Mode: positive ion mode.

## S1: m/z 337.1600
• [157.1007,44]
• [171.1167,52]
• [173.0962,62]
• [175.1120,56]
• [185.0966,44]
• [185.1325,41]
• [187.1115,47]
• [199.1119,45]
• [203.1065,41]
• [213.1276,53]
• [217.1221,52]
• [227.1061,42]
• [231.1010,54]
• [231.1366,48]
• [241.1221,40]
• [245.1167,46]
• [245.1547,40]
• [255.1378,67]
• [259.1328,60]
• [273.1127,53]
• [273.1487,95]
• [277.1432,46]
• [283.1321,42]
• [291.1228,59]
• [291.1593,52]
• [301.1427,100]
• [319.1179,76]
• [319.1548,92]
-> Probably not a sample metabolite as such: calcium adduct ion, CaC13H31NO4S+. Confidence 0.70. Retention time: 5.3 min.

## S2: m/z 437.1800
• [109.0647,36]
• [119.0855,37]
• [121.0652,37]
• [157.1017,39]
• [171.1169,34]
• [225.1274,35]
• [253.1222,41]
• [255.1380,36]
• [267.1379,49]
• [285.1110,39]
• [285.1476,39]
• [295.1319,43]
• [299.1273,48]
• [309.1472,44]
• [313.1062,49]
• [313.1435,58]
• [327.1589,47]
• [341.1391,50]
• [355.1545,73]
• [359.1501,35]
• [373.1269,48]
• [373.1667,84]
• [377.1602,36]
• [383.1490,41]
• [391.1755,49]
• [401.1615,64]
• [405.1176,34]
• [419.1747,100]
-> Ion C22H29O9+, likely [M+H]+ of C22H28O9; structure open. Confidence 0.85. Retention time: 5.3 min.
Peak assignments: 401.1615 C22H25O7+ | 391.1755 C21H27O7+ | 383.1490 C22H23O6+ | 377.1602 C20H25O7+ | 373.1269 C20H21O7+ | 359.1501 C20H23O6+ | 355.1545 C21H23O5+ | 341.1391 C20H21O5+ | 327.1589 C20H23O4+ | 313.1435 C19H21O4+ | 309.1472 C20H21O3+ | 299.1273 C18H19O4+ | 295.1319 C19H19O3+ | 285.1476 C18H21O3+ | 285.1110 C17H17O4+ | 267.1379 C18H19O2+ | 255.1380 C17H19O2+ | 253.1222 C17H17O2+ | 225.1274 C16H17O+ | 171.1169 C13H15+ | 157.1017 C12H13+ | 121.0652 C8H9O+ | 119.0855 C9H11+ | 109.0647 C7H9O+

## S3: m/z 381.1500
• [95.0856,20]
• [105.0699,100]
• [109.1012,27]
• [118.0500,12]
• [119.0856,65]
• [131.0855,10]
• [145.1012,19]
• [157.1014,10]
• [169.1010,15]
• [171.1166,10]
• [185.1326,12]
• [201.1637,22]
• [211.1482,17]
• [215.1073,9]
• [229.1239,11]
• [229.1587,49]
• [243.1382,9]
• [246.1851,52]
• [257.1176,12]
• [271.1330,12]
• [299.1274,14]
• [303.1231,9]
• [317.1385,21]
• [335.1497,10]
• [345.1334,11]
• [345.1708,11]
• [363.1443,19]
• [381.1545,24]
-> Small ions: 171.1166 C13H15+, 169.1010 C13H13+, 157.1014 C12H13+, 131.0855 C10H11+, 119.0856 C9H11+, 118.0500 C4H8NO3+, 109.1012 C8H13+, 105.0699 C8H9+, 95.0856 C7H11+. Retention time: 5.3 min.

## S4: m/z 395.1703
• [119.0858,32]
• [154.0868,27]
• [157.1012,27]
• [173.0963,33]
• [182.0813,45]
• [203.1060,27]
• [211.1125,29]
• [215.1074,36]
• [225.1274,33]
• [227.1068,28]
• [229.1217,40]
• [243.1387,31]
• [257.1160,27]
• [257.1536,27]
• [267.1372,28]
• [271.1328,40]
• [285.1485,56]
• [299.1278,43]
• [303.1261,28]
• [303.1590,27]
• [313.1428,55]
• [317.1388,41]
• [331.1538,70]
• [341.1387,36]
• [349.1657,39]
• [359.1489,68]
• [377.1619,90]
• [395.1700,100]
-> Ion C20H27O8+, likely [M+H]+ of C20H26O8; structure open. Confidence 0.94. Retention time: 5.3 min.
Peak assignments: 395.1700 precursor | 359.1489 C20H23O6+ | 349.1657 C19H25O6+ | 341.1387 C20H21O5+ | 331.1538 C19H23O5+ | 317.1388 C18H21O5+ | 313.1428 C19H21O4+ | 303.1590 C18H23O4+ | 299.1278 C18H19O4+ | 285.1485 C18H21O3+ | 271.1328 C17H19O3+ | 267.1372 C18H19O2+ | 257.1536 C17H21O2+ | 243.1387 C16H19O2+ | 229.1217 C15H17O2+ | 227.1068 C15H15O2+ | 225.1274 C16H17O+ | 215.1074 C14H15O2+ | 211.1125 C15H15O+ | 203.1060 C13H15O2+ | 173.0963 C12H13O+ | 157.1012 C12H13+ | 119.0858 C9H11+

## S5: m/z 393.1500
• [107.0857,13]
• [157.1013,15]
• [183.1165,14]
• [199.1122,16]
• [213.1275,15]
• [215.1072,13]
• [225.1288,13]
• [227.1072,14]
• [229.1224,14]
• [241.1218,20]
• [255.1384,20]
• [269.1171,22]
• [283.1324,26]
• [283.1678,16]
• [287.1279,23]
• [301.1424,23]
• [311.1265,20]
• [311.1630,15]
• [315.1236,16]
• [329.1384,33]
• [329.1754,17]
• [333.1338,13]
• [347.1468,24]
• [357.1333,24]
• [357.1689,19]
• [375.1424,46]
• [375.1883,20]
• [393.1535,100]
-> Probably not a sample metabolite as such: calcium adduct ion, CaC15H31NO6S+. Confidence 0.52. Retention time: 5.3 min.

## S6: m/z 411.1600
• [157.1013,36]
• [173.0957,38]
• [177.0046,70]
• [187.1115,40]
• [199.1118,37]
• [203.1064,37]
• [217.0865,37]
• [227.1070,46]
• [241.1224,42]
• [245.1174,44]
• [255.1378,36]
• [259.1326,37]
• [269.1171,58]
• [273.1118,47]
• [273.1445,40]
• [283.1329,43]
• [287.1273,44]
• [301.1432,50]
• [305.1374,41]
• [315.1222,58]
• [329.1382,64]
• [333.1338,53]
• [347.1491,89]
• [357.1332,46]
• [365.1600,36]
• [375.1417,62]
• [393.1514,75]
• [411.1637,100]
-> Probably not a sample metabolite as such: calcium adduct ion, CaC15H33NO7S+. This scan alone may not settle the call. Confidence 0.71. Retention time: 5.4 min.

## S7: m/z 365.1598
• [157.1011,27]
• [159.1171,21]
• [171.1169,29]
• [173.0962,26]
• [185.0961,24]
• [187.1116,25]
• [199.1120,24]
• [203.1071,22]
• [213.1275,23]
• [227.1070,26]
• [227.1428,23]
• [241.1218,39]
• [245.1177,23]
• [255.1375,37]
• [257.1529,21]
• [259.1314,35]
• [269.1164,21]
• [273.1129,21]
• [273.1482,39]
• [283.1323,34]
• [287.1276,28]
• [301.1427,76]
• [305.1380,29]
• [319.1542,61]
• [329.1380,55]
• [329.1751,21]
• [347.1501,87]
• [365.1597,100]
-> Ion C19H25O7+, likely [M+H]+ of C19H24O7; structure open. Confidence 0.87. Retention time: 5.4 min.
Peak assignments: 365.1597 precursor | 347.1501 C19H23O6+ | 329.1380 C19H21O5+ | 319.1542 C18H23O5+ | 305.1380 C17H21O5+ | 301.1427 C18H21O4+ | 287.1276 C17H19O4+ | 283.1323 C18H19O3+ | 273.1482 C17H21O3+ | 273.1129 C16H17O4+ | 269.1164 C17H17O3+ | 257.1529 C17H21O2+ | 255.1375 C17H19O2+ | 245.1177 C15H17O3+ | 241.1218 C16H17O2+ | 227.1428 C16H19O+ | 227.1070 C15H15O2+ | 213.1275 C15H17O+ | 203.1071 C13H15O2+ | 199.1120 C14H15O+ | 187.1116 C13H15O+ | 185.0961 C13H13O+ | 173.0962 C12H13O+ | 171.1169 C13H15+ | 159.1171 C12H15+ | 157.1011 C12H13+

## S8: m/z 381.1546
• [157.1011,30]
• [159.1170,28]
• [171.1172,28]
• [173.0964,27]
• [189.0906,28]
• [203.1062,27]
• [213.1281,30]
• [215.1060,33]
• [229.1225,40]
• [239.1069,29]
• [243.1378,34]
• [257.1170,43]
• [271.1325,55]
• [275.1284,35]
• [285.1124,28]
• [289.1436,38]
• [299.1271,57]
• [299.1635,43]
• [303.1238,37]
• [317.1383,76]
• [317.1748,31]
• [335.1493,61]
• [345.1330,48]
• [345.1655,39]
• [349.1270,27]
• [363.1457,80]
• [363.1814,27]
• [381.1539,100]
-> Ion C19H25O8+, likely [M+H]+ of C19H24O8; structure open. Confidence 0.96. Retention time: 5.5 min.
Peak assignments: 381.1539 precursor | 349.1270 C18H21O7+ | 345.1330 C19H21O6+ | 335.1493 C18H23O6+ | 317.1383 C18H21O5+ | 303.1238 C17H19O5+ | 299.1271 C18H19O4+ | 289.1436 C17H21O4+ | 285.1124 C17H17O4+ | 275.1284 C16H19O4+ | 271.1325 C17H19O3+ | 257.1170 C16H17O3+ | 243.1378 C16H19O2+ | 239.1069 C16H15O2+ | 229.1225 C15H17O2+ | 215.1060 C14H15O2+ | 213.1281 C15H17O+ | 203.1062 C13H15O2+ | 189.0906 C12H13O2+ | 173.0964 C12H13O+ | 171.1172 C13H15+ | 159.1170 C12H15+ | 157.1011 C12H13+

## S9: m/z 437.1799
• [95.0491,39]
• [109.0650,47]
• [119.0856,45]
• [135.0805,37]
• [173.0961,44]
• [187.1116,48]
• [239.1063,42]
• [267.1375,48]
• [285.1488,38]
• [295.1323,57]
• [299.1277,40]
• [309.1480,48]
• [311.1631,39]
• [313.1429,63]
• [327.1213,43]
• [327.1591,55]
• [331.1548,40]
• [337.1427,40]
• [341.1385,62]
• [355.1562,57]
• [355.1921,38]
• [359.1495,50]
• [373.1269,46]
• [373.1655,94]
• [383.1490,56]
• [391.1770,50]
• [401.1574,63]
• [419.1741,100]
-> Ion C22H29O9+, likely [M+H]+ of C22H28O9; structure open. Confidence 0.85. Retention time: 5.5 min.
Peak assignments: 391.1770 C21H27O7+ | 383.1490 C22H23O6+ | 373.1655 C21H25O6+ | 373.1269 C20H21O7+ | 359.1495 C20H23O6+ | 341.1385 C20H21O5+ | 337.1427 C21H21O4+ | 331.1548 C19H23O5+ | 327.1591 C20H23O4+ | 327.1213 C19H19O5+ | 313.1429 C19H21O4+ | 311.1631 C20H23O3+ | 309.1480 C20H21O3+ | 299.1277 C18H19O4+ | 295.1323 C19H19O3+ | 285.1488 C18H21O3+ | 267.1375 C18H19O2+ | 239.1063 C16H15O2+ | 187.1116 C13H15O+ | 173.0961 C12H13O+ | 135.0805 C9H11O+ | 119.0856 C9H11+ | 109.0650 C7H9O+ | 95.0491 C6H7O+

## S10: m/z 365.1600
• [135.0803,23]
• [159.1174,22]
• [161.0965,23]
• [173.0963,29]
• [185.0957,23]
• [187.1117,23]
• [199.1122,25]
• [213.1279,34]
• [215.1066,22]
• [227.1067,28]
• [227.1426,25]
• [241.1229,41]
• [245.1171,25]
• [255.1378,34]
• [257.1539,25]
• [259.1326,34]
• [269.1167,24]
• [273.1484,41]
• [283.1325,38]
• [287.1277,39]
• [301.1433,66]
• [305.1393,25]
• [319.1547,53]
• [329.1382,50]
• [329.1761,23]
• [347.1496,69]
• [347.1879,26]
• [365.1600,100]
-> Ion C19H25O7+, likely [M+H]+ of C19H24O7; structure open. Confidence 0.88. Retention time: 5.5 min.
Peak assignments: 365.1600 precursor | 347.1496 C19H23O6+ | 329.1382 C19H21O5+ | 319.1547 C18H23O5+ | 305.1393 C17H21O5+ | 301.1433 C18H21O4+ | 287.1277 C17H19O4+ | 283.1325 C18H19O3+ | 273.1484 C17H21O3+ | 269.1167 C17H17O3+ | 259.1326 C16H19O3+ | 257.1539 C17H21O2+ | 255.1378 C17H19O2+ | 245.1171 C15H17O3+ | 241.1229 C16H17O2+ | 227.1426 C16H19O+ | 227.1067 C15H15O2+ | 215.1066 C14H15O2+ | 213.1279 C15H17O+ | 199.1122 C14H15O+ | 187.1117 C13H15O+ | 185.0957 C13H13O+ | 173.0963 C12H13O+ | 161.0965 C11H13O+ | 159.1174 C12H15+ | 135.0803 C9H11O+

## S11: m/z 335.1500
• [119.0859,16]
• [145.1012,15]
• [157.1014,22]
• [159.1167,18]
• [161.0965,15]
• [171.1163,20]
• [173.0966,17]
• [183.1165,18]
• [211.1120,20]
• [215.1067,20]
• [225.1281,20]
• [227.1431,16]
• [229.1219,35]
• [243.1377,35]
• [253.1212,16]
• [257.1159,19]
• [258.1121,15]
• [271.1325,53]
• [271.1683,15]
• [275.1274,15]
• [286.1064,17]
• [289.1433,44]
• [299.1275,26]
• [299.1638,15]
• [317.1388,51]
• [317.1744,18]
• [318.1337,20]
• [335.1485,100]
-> Ion C18H23O6+, likely [M+H]+ of C18H22O6; structure open. Confidence 0.75. Retention time: 5.5 min.
Peak assignments: 335.1485 precursor | 317.1388 C18H21O5+ | 299.1275 C18H19O4+ | 289.1433 C17H21O4+ | 275.1274 C16H19O4+ | 271.1325 C17H19O3+ | 243.1377 C16H19O2+ | 229.1219 C15H17O2+ | 227.1431 C16H19O+ | 225.1281 C16H17O+ | 215.1067 C14H15O2+ | 211.1120 C15H15O+ | 183.1165 C14H15+ | 173.0966 C12H13O+ | 171.1163 C13H15+ | 161.0965 C11H13O+ | 159.1167 C12H15+ | 157.1014 C12H13+ | 119.0859 C9H11+

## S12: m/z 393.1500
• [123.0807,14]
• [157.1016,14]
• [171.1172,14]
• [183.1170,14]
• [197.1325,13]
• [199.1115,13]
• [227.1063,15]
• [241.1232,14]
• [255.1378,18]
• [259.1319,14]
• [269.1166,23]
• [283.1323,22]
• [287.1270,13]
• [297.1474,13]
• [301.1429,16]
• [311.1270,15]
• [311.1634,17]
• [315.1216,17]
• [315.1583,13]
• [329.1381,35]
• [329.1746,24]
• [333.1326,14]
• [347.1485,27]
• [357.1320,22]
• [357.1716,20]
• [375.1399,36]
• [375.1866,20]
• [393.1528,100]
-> Probably not a sample metabolite as such: calcium adduct ion, CaC15H31NO6S+. Confidence 0.52. Retention time: 5.6 min.

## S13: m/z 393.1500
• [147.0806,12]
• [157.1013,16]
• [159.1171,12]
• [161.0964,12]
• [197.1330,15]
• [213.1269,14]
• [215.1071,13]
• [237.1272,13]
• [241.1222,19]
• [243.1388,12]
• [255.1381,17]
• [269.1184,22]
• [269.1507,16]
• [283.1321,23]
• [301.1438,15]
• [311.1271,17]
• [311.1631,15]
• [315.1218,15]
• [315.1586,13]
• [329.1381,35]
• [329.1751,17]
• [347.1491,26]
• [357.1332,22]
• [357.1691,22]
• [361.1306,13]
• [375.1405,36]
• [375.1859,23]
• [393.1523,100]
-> Probably not a sample metabolite as such: calcium adduct ion, CaC15H31NO6S+. Confidence 0.52. Retention time: 5.7 min.

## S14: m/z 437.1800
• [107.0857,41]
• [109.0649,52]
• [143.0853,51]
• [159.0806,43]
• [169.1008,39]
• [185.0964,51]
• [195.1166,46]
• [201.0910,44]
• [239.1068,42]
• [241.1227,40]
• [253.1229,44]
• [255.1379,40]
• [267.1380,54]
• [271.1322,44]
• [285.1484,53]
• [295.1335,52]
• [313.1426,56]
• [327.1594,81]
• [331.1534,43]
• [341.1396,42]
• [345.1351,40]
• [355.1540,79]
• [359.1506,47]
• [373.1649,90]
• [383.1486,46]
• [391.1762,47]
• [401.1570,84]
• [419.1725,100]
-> Ion C22H29O9+, likely [M+H]+ of C22H28O9; structure open. Confidence 0.84. Retention time: 5.7 min.
Peak assignments: 391.1762 C21H27O7+ | 383.1486 C22H23O6+ | 373.1649 C21H25O6+ | 359.1506 C20H23O6+ | 355.1540 C21H23O5+ | 341.1396 C20H21O5+ | 331.1534 C19H23O5+ | 327.1594 C20H23O4+ | 313.1426 C19H21O4+ | 295.1335 C19H19O3+ | 285.1484 C18H21O3+ | 271.1322 C17H19O3+ | 267.1380 C18H19O2+ | 255.1379 C17H19O2+ | 253.1229 C17H17O2+ | 241.1227 C16H17O2+ | 239.1068 C16H15O2+ | 201.0910 C13H13O2+ | 195.1166 C15H15+ | 185.0964 C13H13O+ | 169.1008 C13H13+ | 159.0806 C11H11O+ | 143.0853 C11H11+ | 109.0649 C7H9O+ | 107.0857 C8H11+

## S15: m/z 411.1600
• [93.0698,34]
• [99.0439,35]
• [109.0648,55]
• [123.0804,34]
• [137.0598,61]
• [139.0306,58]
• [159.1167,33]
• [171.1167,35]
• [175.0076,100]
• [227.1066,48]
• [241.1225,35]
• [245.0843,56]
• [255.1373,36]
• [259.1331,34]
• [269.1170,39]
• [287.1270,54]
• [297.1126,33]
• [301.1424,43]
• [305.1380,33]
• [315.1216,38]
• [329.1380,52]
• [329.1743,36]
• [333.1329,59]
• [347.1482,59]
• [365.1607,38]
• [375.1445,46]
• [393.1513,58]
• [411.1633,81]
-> Probably not a sample metabolite as such: calcium adduct ion, CaC15H33NO7S+. This scan alone may not settle the call. Confidence 0.71. Retention time: 5.8 min.

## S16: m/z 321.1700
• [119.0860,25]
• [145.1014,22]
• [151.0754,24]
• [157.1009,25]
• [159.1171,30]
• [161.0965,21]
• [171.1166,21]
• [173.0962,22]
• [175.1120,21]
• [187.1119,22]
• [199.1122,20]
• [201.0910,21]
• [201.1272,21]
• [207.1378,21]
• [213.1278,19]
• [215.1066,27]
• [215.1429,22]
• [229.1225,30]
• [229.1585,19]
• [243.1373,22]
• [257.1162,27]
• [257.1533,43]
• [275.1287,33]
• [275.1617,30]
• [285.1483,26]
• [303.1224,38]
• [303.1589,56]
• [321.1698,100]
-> Ion C18H25O5+, likely [M+H]+ of C18H24O5; structure open. Confidence 0.86. Retention time: 5.8 min.
Peak assignments: 321.1698 precursor | 303.1589 C18H23O4+ | 285.1483 C18H21O3+ | 275.1287 C16H19O4+ | 257.1533 C17H21O2+ | 257.1162 C16H17O3+ | 243.1373 C16H19O2+ | 229.1585 C16H21O+ | 229.1225 C15H17O2+ | 215.1429 C15H19O+ | 215.1066 C14H15O2+ | 213.1278 C15H17O+ | 207.1378 C13H19O2+ | 201.1272 C14H17O+ | 201.0910 C13H13O2+ | 199.1122 C14H15O+ | 187.1119 C13H15O+ | 175.1120 C12H15O+ | 173.0962 C12H13O+ | 171.1166 C13H15+ | 161.0965 C11H13O+ | 159.1171 C12H15+ | 157.1009 C12H13+ | 151.0754 C9H11O2+ | 119.0860 C9H11+

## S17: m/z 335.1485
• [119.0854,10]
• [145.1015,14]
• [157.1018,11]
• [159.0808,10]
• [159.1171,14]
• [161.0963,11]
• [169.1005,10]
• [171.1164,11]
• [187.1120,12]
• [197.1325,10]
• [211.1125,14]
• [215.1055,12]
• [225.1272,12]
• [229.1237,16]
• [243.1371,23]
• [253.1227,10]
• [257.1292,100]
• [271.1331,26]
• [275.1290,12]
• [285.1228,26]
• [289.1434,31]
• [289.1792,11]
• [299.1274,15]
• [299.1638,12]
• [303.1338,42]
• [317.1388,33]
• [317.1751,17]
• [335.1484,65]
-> Ion C18H23O6+, likely [M+H]+ of C18H22O6; structure open. Confidence 0.85. Retention time: 5.8 min.
Peak assignments: 335.1484 precursor | 317.1388 C18H21O5+ | 299.1274 C18H19O4+ | 289.1434 C17H21O4+ | 275.1290 C16H19O4+ | 271.1331 C17H19O3+ | 253.1227 C17H17O2+ | 243.1371 C16H19O2+ | 225.1272 C16H17O+ | 211.1125 C15H15O+ | 197.1325 C15H17+ | 187.1120 C13H15O+ | 171.1164 C13H15+ | 169.1005 C13H13+ | 161.0963 C11H13O+ | 159.1171 C12H15+ | 159.0808 C11H11O+ | 157.1018 C12H13+ | 119.0854 C9H11+

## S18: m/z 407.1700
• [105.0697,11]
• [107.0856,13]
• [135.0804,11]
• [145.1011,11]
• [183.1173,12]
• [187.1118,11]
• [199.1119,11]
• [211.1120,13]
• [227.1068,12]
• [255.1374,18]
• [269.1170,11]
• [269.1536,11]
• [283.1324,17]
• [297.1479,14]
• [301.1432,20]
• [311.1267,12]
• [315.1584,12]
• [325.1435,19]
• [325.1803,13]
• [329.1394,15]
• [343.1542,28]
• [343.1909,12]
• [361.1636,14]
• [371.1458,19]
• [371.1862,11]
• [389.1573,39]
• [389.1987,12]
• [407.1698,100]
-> Ion C21H27O8+, likely [M+H]+ of C21H26O8; structure open. Confidence 0.83. Retention time: 5.9 min.
Peak assignments: 407.1698 precursor | 361.1636 C20H25O6+ | 343.1542 C20H23O5+ | 329.1394 C19H21O5+ | 325.1435 C20H21O4+ | 315.1584 C19H23O4+ | 311.1267 C19H19O4+ | 301.1432 C18H21O4+ | 297.1479 C19H21O3+ | 283.1324 C18H19O3+ | 269.1536 C18H21O2+ | 269.1170 C17H17O3+ | 255.1374 C17H19O2+ | 227.1068 C15H15O2+ | 211.1120 C15H15O+ | 199.1119 C14H15O+ | 187.1118 C13H15O+ | 183.1173 C14H15+ | 135.0804 C9H11O+ | 107.0856 C8H11+ | 105.0697 C8H9+

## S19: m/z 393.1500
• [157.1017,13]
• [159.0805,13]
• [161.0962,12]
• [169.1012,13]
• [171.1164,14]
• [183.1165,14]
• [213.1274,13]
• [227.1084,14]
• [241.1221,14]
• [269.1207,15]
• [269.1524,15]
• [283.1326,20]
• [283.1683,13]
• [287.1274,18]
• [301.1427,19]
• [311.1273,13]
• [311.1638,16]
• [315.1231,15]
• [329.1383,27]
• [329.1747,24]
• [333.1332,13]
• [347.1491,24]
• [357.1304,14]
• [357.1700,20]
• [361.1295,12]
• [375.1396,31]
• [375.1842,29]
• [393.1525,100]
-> Probably not a sample metabolite as such: calcium adduct ion, CaC15H31NO6S+. Confidence 0.52. Retention time: 5.9 min.

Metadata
Source given for the study: environmental samples
Acquired on: Q Exactive
Latitude and longitude as deposited: 34.85 N, 121.54 W
Method: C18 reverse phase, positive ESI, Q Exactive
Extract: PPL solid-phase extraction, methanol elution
Material: seawater dissolved organic matter
Study: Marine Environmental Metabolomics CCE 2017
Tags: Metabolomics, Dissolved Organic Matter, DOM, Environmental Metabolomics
